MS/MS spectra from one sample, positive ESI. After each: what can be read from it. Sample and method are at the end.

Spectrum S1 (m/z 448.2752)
HIGH (above 33% of base peak): 87.0442 [C4H7O2+]
MID (8-33%): 89.0598 [C4H9O2+] 113.0597 [C6H9O2+] 131.0703 [C6H11O3+] 133.0859 [C6H13O3+]
LOW (below 8%): 95.0492 [C6H7O+] 157.0861 175.0966 [C8H15O4+] 219.1227 [C10H19O5+] 395.2273 [C18H35O9+ loss of 2 H2O + NH3]
What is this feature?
Ion formula probably C18H42NO11+. tR 219 s.

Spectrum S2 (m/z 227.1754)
HIGH (above 33% of base peak): 100.1121 [C6H14N+] 227.1754 [precursor]
MID (8-33%): 192.1317 209.0767 209.1649 [C12H21N2O+ loss of H2O]
LOW (below 8%): 83.0856 174.1211 209.0961
Annotation?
Ion C12H23N2O2+, likely [M+H]+ of C12H22N2O2; structure open. This scan alone may not settle the call. tR 198 s.

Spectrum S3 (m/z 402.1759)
HIGH (above 33% of base peak): 89.0598 [C4H9O2+] 103.0390 [C4H7O3+] 133.0860 [C6H13O3+]
MID (8-33%): 87.0442 [C4H7O2+] 131.0704 [C6H11O3+] 147.0653 [C6H11O4+] 177.1123 [C8H17O4+] 349.1284 [C18H21O7+ loss of 2 H2O + NH3] 367.1391 [C18H23O8+ loss of H2O + NH3] 385.2070
Which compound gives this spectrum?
Ion formula probably C18H28NO9+. tR 217 s.

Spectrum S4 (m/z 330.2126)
HIGH (above 33% of base peak): 87.0441 [C4H7O2+]
MID (8-33%): 175.0966 [C8H15O4+]
LOW (below 8%): 89.0597 [C4H9O2+] 110.0713 122.0713 123.0791 131.0703 [C6H11O3+] 263.1491 [C12H23O6+ loss of CH9NO2] 295.1179 313.1294
Identity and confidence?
Ion C13H32NO8+, likely [M+NH4]+ of C13H28O8; structure open. This scan alone may not settle the call. tR 190 s.

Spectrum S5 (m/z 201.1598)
HIGH (above 33% of base peak): 99.0441 [C5H7O2+] 100.1121 [C6H14N+] 114.0914 [C6H12NO+ loss of C4H9NO] 142.1228 [C8H16NO+ loss of C2H5NO] 159.1493 [C8H19N2O+ loss of C2H2O] 183.1016 201.1594 [precursor]
MID (8-33%): 123.0805 [C8H11O+ loss of C2H10N2O] 155.1067 [C9H15O2+ loss of CH6N2] 165.0911
Best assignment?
Composition C10H21N2O2+; not identified further. This scan alone may not settle the call. tR 188 s.

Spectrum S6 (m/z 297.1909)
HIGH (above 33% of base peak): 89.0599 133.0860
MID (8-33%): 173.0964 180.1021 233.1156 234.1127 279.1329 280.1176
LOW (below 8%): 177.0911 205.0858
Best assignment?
Fragments with one fitting formula: 133.0860 C6H13O3+, 89.0599 C4H9O2+. Often a marker: 133.0860 (polyethylene glycol unit), 89.0599 (polyethylene glycol unit); isomers are possible. Ranked ion formulas (unconfirmed): C13H29O7+ (39% of fragment height). tR 207 s.

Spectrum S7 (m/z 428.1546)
HIGH (above 33% of base peak): 329.1019 [C18H17O6+ loss of CH9NO4] 329.1392 347.1128 [C18H19O7+ loss of CH7NO3] 347.1501 365.1237 [C18H21O8+ loss of CH5NO2] 375.1068 [C19H19O8+ loss of 2 H2O + NH3] 375.1451 393.1184 [C19H21O9+ loss of H2O + NH3] 393.1567 411.1228
Identity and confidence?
Ion C19H26NO10+, likely [M+NH4]+ of C19H22O10; structure open. tR 219 s.

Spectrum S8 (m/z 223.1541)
HIGH (above 33% of base peak): 89.0598 [C4H9O2+] 117.0911 [C6H13O2+]
MID (8-33%): 133.0860 [C6H13O3+ loss of C4H10O2] 149.0235
LOW (below 8%): 105.0699 [C8H9+] 135.0806 [C9H11O+ loss of CH12O4] 177.0546 177.0899 194.1013 205.0979
Identity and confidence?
Tentatively 3,6,9,12-Tetraoxatetradecan-1-ol, CCOCCOCCOCCOCCO (C10H22O5, [M+H]+). Likely class: Organooxygen compounds. tR 215 s.
Chance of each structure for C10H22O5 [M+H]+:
3,6,9,12-Tetraoxatetradecan-1-ol, CCOCCOCCOCCOCCO: 0.58
something else: 0.42

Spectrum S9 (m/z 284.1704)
HIGH (above 33% of base peak): 117.0547 [C5H9O3+]
MID (8-33%): 89.0598 [C4H9O2+] 133.0860 [C6H13O3+] 267.1443 [C11H23O7+ loss of NH3]
LOW (below 8%): 161.0810
What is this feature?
Tentatively COC(=O)COCCOCCOCCOCCO (C11H22O7, [M+NH4]+). Likely class: Carboxylic acids and derivatives. tR 202 s.
Chance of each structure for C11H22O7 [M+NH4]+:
COC(=O)COCCOCCOCCOCCO: 0.69
something else: 0.31

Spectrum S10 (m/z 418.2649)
HIGH (above 33% of base peak): 87.0442 [C4H7O2+]
MID (8-33%): 89.0598 [C4H9O2+] 113.0597 [C6H9O2+] 131.0704 [C6H11O3+] 133.0860 [C6H13O3+] 175.0968 [C8H15O4+]
LOW (below 8%): 319.1205 337.1311 365.1264 383.1372
Best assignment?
Ion C17H40NO10+, likely [M+NH4]+ of C17H36O10; structure open. tR 227 s.
Chance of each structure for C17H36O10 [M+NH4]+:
COC(O)COCCOCCOCCOCCOCCOCCOCCO: 0.16
something else: 0.84

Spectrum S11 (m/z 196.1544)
HIGH (above 33% of base peak): 89.0598 [C4H9O2+] 117.0911 [C6H13O2+ (piece *CCOCCOCC)] 133.0860 [C6H13O3+ loss of C2H9NO] 179.1279 [C8H19O4+ loss of NH3]
LOW (below 8%): 91.0754 [C4H11O2+] 150.0910 167.0718 168.0759 178.0863 178.1223
Identity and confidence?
[M+NH4]+ of C8H18O4, probably 2-[2-(2-Ethoxyethoxy)ethoxy]ethanol, CCOCCOCCOCCO. Likely class: Organooxygen compounds. tR 184 s.
Chance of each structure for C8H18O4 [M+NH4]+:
2-[2-(2-Ethoxyethoxy)ethoxy]ethanol, CCOCCOCCOCCO: 0.74
something else: 0.26

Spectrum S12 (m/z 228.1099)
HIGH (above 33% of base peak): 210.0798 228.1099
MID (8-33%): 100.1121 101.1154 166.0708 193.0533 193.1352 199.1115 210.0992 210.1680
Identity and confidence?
Neutral losses: H2O to 210.0992. tR 198 s.

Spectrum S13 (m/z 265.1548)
HIGH (above 33% of base peak): 247.1445 [C14H19N2O2+ loss of H2O] 265.1553 [precursor]
MID (8-33%): 122.0713 123.0792 219.1498 [C13H19N2O+ loss of CH2O2]
LOW (below 8%): 220.0909 229.1353 237.1169 247.1093 248.1278 [C14H18NO3+ loss of NH3]
Annotation?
Ion formula probably C14H21N2O3+. tR 186 s.

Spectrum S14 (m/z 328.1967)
HIGH (above 33% of base peak): 117.0547 [C5H9O3+]
MID (8-33%): 89.0598 [C4H9O2+] 133.0860 [C6H13O3+] 311.1713 [C13H27O8+ loss of NH3]
LOW (below 8%): 161.0810 [C7H13O4+] 177.1122 [C8H17O4+]
Identity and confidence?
[M+NH4]+ of C13H26O8; a weak lead is COC(=O)COCCOCCOCCOCCOCCO or something close to it. tR 228 s.
Chance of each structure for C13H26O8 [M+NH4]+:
COC(=O)COCCOCCOCCOCCOCCO: 0.24
something else: 0.76

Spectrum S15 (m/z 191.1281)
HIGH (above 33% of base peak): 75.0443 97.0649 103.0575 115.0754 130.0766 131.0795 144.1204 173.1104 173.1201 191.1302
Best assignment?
Fragments with one fitting formula: 115.0754 C6H11O2+, 75.0443 C3H7O2+. tR 195 s.

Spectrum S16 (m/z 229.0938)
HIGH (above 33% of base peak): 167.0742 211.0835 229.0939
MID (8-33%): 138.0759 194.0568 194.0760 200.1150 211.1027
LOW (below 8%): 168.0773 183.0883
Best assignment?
Neutral losses: H2O to 211.0835, H2O + NH3 to 194.0568. tR 197 s.

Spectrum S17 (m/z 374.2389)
HIGH (above 33% of base peak): 87.0442 [C4H7O2+]
MID (8-33%): 89.0598 [C4H9O2+] 131.0704 [C6H11O3+] 219.1223 293.1021 321.0967 339.1075
LOW (below 8%): 103.0391 [C4H7O3+] 113.0598 [C6H9O2+] 339.1444
Which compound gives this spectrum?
Ion C15H36NO9+, likely [M+NH4]+ of C15H32O9; structure open. Likely class: Organooxygen compounds. This scan alone may not settle the call. tR 210 s.
Chance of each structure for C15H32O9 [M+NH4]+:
OCCOCCOCCOCCOCCOCCOCC(O)CO: 0.13
something else: 0.87

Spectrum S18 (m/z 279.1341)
HIGH (above 33% of base peak): 147.0917 [C9H11N2+]
MID (8-33%): 219.0652 [C12H11O4+ loss of C2H8N2] 279.1348 [precursor]
LOW (below 8%): 111.0441 [C6H7O2+] 191.0698 221.0447 261.0767 261.1241 [C14H17N2O3+ loss of H2O]
What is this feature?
Tentatively alpha-ribazole, Cc1cc2ncn(C3OC(CO)C(O)C3O)c2cc1C (C14H18N2O4, [M+H]+). tR 196 s.
Chance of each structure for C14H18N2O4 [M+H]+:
alpha-ribazole, Cc1cc2ncn(C3OC(CO)C(O)C3O)c2cc1C: 0.68
something else: 0.32

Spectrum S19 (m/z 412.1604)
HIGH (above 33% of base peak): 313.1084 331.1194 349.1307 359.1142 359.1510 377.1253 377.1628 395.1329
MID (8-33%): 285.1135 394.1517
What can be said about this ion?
Ion C19H26NO9+, likely [M+NH4]+ of C19H22O9; structure open. tR 222 s.

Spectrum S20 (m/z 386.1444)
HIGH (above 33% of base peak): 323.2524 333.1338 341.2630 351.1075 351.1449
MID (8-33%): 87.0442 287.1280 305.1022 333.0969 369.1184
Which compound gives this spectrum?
Ion C17H24NO9+, likely [M+NH4]+ of C17H20O9; structure open. Some main peaks are unassigned, so the spectrum may be mixed. tR 221 s.

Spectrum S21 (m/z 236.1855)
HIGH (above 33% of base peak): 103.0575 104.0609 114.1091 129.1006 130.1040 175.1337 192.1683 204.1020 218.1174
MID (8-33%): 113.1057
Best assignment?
No annotation. tR 226 s.

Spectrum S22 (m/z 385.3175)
HIGH (above 33% of base peak): 322.2493 [C18H32N3O2+ loss of C2H9NO] 340.2599 [C18H34N3O3+ loss of C2H7N]
MID (8-33%): 96.0808 [C6H10N+] 114.0914 [C6H12NO+] 209.1650 [C12H21N2O+] 227.1756 [C12H23N2O2+]
LOW (below 8%): 113.1074 [C6H13N2+] 226.1914 350.1283
Identity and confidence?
Ion C20H41N4O3+, likely [M+H]+ of C20H40N4O3; structure open. This scan alone may not settle the call. tR 220 s.
Chance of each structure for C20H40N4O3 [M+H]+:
CC(=O)NCCCCCCNC(=O)CCCCC(=O)NCCCCCCN (in silico): 0.14
something else: 0.86

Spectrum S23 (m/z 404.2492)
HIGH (above 33% of base peak): 87.0442 [C4H7O2+]
MID (8-33%): 89.0598 [C4H9O2+] 113.0598 [C6H9O2+] 131.0704 [C6H11O3+] 133.0860 [C6H13O3+] 175.0969 [C8H15O4+] 351.1081 369.1189
LOW (below 8%): 305.1025 323.1134
Which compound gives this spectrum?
Ion formula probably C16H38NO10+. Another ion of the same compound would help confirm this. tR 195 s.

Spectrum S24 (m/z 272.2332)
HIGH (above 33% of base peak): 100.1121 [C6H14N+] 227.1756 [C12H23N2O2+ loss of C2H7N]
MID (8-33%): 209.1650 [C12H21N2O+ loss of C2H9NO]
What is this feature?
Ion formula probably C14H30N3O2+. This scan alone may not settle the call. tR 181 s.

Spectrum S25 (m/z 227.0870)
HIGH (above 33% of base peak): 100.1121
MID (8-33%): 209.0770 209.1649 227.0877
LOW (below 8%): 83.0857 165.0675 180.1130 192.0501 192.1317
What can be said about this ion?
Neutral losses: H2O to 209.0770. Ranked ion formulas (unconfirmed): C6H15N2O7+ (43% of fragment height). If C6H15N2O7+: fragment formulas: 209.0770 C6H13N2O6+, 192.0501 C6H10NO6+. tR 203 s.

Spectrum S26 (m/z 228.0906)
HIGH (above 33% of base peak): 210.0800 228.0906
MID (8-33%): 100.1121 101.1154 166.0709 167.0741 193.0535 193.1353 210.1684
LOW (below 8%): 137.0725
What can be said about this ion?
Neutral losses: H2O to 210.0800, H2O + NH3 to 193.0535. Ranked ion formulas (unconfirmed): C7H18NO5S+ (52% of fragment height). The first would be C7H17NO5S as [M+H]+. If C7H18NO5S+: assigned ions: 210.0800 C7H16NO4S+, 193.0535 C7H13O4S+, 166.0709 C5H12NO5+, 100.1121 C6H14N+. tR 203 s.

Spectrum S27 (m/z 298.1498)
HIGH (above 33% of base peak): 117.0547 [C5H9O3+]
MID (8-33%): 103.0391 [C4H7O3+] 103.0754 [C5H11O2+] 223.1178 [C9H19O6+ loss of C2H5NO2]
LOW (below 8%): 161.0811 [C7H13O4+] 235.1172 281.1232
Best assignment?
Tentatively COC(=O)COCCOCCOCCOCC(=O)O (C11H20O8, [M+NH4]+). Likely class: Carboxylic acids and derivatives. tR 211 s.
Chance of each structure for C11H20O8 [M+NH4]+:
COC(=O)COCCOCCOCCOCC(=O)O: 0.57
something else: 0.43

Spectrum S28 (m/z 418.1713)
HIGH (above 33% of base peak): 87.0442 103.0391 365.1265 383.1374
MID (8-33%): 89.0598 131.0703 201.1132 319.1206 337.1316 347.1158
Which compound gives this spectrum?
Composition C18H28NO10+; not identified further. This scan alone may not settle the call. tR 229 s.

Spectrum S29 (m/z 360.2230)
HIGH (above 33% of base peak): 87.0442 [C4H7O2+]
MID (8-33%): 89.0598 [C4H9O2+] 131.0703 [C6H11O3+] 219.1227
LOW (below 8%): 113.0597 [C6H9O2+] 133.0859 175.0967 [C8H15O4+] 307.1760 [C14H27O7+ loss of 2 H2O + NH3]
What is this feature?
Ion formula probably C14H34NO9+. Another ion of the same compound would help confirm this. tR 182 s.

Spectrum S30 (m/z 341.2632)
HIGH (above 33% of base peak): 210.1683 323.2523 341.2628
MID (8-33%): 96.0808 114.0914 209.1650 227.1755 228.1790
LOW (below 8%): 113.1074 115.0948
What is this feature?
Ion formula probably C18H34N3O3+. The selected precursor is its M+1 isotope peak. tR 221 s.

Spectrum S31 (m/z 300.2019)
HIGH (above 33% of base peak): 87.0442 [C4H7O2+]
MID (8-33%): 131.0704 [C6H11O3+] 219.1225 [C10H19O5+ loss of C2H11NO2]
LOW (below 8%): 89.0598 [C4H9O2+] 237.1332 [C10H21O6+ loss of C2H9NO] 265.1070 283.1173
Best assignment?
Tentatively Hexaethylene glycol, OCCOCCOCCOCCOCCOCCO (C12H26O7, [M+NH4]+). tR 222 s.
Chance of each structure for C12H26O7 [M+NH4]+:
Hexaethylene glycol, OCCOCCOCCOCCOCCOCCO: 0.60
something else: 0.40

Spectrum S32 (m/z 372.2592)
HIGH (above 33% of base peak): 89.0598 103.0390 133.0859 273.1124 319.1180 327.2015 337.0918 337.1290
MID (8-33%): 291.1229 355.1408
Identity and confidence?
Ion C16H38NO8+, likely [M+NH4]+ of C16H34O8; structure open. Some main peaks are unassigned, so the spectrum may be mixed. tR 191 s.

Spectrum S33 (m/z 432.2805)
HIGH (above 33% of base peak): 89.0598 [C4H9O2+ (piece *CCOCCO)] 133.0860 [C6H13O3+ (piece *CCOCCOCCO)]
MID (8-33%): 177.1123 [C8H17O4+ (piece *CCOCCOCCOCCO)] 415.2536 [C18H39O10+ loss of NH3]
LOW (below 8%): 87.0442 [C4H7O2+] 333.1340 351.1073 379.1013 379.1395 397.1122
What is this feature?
[M+NH4]+ of C18H38O10, probably Nonaethylene glycol, OCCOCCOCCOCCOCCOCCOCCOCCOCCO. Likely class: Organooxygen compounds. tR 218 s.
Chance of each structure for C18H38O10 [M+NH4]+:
Nonaethylene glycol, OCCOCCOCCOCCOCCOCCOCCOCCOCCO: 0.85
something else: 0.15

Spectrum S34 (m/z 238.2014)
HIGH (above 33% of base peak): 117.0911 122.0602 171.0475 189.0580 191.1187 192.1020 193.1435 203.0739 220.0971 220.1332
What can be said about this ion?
Ion formula probably C11H28NO4+. This scan alone may not settle the call. tR 209 s.

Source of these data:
Source given for the study: environmental samples
Mass spectrometer: Q Exactive
Study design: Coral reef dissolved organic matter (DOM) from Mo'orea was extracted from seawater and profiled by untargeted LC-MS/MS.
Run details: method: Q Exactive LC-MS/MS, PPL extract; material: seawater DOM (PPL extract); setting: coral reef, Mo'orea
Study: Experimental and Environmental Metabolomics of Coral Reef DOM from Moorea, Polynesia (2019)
